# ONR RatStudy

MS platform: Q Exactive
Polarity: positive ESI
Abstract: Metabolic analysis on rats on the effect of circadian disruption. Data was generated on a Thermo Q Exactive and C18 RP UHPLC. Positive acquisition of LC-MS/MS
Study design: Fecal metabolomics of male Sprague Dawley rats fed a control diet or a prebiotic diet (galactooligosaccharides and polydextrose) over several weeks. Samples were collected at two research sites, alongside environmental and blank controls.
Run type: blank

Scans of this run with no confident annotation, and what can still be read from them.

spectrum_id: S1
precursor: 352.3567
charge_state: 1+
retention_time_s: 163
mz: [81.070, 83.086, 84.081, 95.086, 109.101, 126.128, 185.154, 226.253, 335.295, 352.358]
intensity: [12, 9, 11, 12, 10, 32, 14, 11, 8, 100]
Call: Formula: undetermined. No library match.

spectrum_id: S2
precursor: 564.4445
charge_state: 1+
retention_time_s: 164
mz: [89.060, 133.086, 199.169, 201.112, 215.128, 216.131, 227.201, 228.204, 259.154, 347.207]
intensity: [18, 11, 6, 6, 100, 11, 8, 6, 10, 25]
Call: Ion C30H62NO8+, likely [M+NH4]+ of C30H58O8; structure open. Confidence 0.75.

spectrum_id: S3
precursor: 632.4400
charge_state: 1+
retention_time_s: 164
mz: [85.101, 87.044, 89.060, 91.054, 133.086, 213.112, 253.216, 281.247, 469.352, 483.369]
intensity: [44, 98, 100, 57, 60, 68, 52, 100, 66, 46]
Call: Formula: undetermined. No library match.

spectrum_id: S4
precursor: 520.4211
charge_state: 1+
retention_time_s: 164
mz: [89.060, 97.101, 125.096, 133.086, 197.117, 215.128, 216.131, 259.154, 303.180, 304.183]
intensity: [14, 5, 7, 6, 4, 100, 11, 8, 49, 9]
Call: Main product ions: 259.154 C13H23O5+, 215.128 C11H19O4+. Tentative composition C28H58NO7+. Confidence 0.57.

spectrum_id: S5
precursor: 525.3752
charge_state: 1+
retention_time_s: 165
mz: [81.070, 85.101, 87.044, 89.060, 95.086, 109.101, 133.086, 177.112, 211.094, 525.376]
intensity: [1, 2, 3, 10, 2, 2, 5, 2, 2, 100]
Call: Formula: undetermined. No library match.

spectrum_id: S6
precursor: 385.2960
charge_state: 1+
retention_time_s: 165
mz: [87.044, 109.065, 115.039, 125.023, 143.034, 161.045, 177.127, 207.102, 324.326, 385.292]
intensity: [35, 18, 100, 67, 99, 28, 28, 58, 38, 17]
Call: Formula: undetermined. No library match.

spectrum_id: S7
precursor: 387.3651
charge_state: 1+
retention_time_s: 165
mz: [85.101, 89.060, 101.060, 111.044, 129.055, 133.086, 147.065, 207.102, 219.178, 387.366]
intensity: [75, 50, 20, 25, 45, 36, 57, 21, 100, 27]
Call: Formula: undetermined. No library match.

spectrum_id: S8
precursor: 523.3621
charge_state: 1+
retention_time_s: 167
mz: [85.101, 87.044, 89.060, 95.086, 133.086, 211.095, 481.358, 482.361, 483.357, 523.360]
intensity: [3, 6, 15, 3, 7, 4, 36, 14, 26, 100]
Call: Formula: undetermined. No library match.

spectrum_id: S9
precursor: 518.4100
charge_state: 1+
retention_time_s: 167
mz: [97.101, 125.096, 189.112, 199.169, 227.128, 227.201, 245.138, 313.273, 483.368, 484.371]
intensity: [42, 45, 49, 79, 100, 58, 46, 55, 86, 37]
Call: Formula: undetermined. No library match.

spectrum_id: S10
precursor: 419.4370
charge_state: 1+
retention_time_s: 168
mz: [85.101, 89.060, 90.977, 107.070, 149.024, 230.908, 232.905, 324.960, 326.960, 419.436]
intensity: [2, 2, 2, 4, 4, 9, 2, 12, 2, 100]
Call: Formula: undetermined. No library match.

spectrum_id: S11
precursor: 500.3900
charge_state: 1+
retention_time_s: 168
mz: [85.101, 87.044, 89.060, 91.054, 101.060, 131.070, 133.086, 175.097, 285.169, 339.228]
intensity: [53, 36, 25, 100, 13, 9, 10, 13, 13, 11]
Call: Tentative formulas, best first: C28H54NO6+ 0.09. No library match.

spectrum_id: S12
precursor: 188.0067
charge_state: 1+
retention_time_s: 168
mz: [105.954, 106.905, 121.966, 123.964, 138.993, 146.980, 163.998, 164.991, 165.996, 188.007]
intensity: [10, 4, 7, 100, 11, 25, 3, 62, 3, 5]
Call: Likely inorganic or metal-containing ion. Confidence 0.80.

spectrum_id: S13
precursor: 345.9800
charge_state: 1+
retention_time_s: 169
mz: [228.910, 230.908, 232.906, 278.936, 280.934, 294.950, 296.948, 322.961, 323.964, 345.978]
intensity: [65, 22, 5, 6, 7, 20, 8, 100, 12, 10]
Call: Likely inorganic or metal-containing ion. Confidence 0.80.

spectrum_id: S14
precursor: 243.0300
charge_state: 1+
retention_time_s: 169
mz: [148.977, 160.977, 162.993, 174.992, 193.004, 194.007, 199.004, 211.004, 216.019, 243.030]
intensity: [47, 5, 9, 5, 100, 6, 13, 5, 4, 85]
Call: Likely metal adduct ion. Confidence 0.58.

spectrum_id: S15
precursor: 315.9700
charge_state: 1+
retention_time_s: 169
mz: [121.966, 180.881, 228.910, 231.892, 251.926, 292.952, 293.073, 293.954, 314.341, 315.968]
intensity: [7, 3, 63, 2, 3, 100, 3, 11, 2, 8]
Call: Likely inorganic or metal-containing ion. Confidence 0.80.

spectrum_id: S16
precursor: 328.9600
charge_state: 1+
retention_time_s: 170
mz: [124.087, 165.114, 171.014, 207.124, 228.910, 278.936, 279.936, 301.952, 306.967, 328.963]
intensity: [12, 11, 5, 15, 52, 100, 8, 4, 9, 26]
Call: Likely inorganic or metal-containing ion. Confidence 0.80.

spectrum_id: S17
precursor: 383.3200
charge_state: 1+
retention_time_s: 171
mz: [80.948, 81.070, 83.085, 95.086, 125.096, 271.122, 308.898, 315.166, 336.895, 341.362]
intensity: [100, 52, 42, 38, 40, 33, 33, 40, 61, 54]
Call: Formula: undetermined. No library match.

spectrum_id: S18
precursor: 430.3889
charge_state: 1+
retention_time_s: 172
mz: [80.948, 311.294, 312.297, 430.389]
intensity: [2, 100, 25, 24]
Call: [M]+ of C25H52NO4; a weak lead is bis(2-hydroxyethyl)-methyl-(2-octadecanoyloxyethyl)azanium, CCCCCCCCCCCCCCCCCC(=O)OCC[N+](C)(CCO)CCO or something close to it. Confidence 0.51.
Structure candidates, most likely first: bis(2-hydroxyethyl)-methyl-(2-octadecanoyloxyethyl)azanium, CCCCCCCCCCCCCCCCCC(=O)OCC[N+](C)(CCO)CCO as [M]+ 0.37; 2-(2-prop-2-enoxyethoxy)ethyl octadecanoate, C=CCOCCOCCOC(=O)CCCCCCCCCCCCCCCCC as [M+NH4]+ 0.04; 2-[2-[2-(methylamino)ethoxy]ethoxy]ethyl octadecanoate, CCCCCCCCCCCCCCCCCC(=O)OCCOCCOCCNC as [M+H]+ 0.03; none of these 0.56

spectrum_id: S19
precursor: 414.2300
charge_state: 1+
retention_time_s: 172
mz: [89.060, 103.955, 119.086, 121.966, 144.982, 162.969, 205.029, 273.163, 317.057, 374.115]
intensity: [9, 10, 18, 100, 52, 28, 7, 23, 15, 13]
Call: Formula: undetermined. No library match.

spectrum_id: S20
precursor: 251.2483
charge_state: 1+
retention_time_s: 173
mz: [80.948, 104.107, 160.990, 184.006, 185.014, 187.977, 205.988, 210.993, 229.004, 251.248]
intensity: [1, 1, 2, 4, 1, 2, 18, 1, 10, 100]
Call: Formula: undetermined. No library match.

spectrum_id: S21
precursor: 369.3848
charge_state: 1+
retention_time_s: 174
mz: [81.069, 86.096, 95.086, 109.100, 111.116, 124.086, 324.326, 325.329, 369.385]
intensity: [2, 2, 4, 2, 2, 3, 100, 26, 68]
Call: Neutral losses: C2H7N to 324.326. [M+H]+ of C23H48N2O; a weak lead is Stearamidopropyl dimethylamine, CCCCCCCCCCCCCCCCCC(=O)NCCCN(C)C or something close to it. Confidence 0.52.
Structure candidates for C23H48N2O [M+H]+, most likely first: Stearamidopropyl dimethylamine, CCCCCCCCCCCCCCCCCC(=O)NCCCN(C)C 0.45; N-[3-(dimethylamino)propyl]-16-methylheptadecanamide, CC(C)CCCCCCCCCCCCCCC(=O)NCCCN(C)C 0.03; none of these 0.52

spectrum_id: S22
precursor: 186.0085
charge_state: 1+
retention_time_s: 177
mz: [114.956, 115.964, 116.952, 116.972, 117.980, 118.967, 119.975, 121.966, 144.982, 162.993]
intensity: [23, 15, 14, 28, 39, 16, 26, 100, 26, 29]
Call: Likely inorganic or metal-containing ion. Confidence 0.80.

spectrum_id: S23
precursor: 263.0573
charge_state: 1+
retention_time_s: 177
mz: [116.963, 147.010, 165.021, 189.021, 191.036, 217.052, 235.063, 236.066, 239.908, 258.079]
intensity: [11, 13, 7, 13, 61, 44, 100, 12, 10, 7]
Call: Neutral losses: CO to 235.063, CH2O2 to 217.052. Tentative formulas, best first: C10H15O6S+ 0.69. If right, neutral C10H14O6S, [M+H]+. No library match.

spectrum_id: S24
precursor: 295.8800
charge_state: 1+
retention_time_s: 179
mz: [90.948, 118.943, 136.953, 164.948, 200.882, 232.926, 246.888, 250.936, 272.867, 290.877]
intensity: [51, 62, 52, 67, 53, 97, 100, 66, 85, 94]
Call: Likely inorganic or metal-containing ion. Confidence 0.80.

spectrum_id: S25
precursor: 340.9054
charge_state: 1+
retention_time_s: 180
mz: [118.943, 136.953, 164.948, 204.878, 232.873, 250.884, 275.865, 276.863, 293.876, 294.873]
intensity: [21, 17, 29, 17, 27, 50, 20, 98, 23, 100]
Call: Likely inorganic or metal-containing ion. Confidence 0.80.

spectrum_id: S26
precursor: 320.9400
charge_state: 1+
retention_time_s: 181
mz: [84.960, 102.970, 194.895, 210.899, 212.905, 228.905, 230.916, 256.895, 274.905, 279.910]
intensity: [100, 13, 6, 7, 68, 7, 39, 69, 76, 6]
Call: Likely inorganic or metal-containing ion. Confidence 0.80.

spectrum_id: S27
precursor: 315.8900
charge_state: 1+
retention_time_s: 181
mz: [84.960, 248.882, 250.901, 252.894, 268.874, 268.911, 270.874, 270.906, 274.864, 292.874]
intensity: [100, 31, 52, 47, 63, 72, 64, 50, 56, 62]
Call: Likely inorganic or metal-containing ion. Confidence 0.80.

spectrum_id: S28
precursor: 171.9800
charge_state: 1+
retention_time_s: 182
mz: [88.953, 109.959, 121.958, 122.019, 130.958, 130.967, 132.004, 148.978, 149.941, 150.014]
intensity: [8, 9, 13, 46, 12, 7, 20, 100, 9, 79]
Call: Likely inorganic or metal-containing ion. Confidence 0.80.

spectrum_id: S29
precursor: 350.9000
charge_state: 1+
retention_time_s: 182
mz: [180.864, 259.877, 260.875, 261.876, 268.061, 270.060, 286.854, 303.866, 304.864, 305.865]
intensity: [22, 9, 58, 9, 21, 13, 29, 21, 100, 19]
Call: Likely inorganic or metal-containing ion. Confidence 0.80.

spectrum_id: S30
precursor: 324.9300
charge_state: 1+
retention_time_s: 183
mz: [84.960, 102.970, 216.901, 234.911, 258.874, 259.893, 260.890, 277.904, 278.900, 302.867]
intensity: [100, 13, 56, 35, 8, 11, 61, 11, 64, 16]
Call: Likely inorganic or metal-containing ion. Confidence 0.80.
